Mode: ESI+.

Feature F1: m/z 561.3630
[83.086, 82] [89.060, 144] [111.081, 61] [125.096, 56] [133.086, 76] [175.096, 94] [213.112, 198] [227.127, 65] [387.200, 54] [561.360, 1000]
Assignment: Ion formula probably C27H54NaO10+. Another ion of the same compound would help confirm this. Estimated probability 0.50. Elutes at 4.4 min.

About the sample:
Source given for the study: environmental samples
Instrument: Q Exactive
Setting: roommates apartment
Material: surface swab
Extract: 50% ethanol swab
Data set: MS Human Habitat Group 4
Accession: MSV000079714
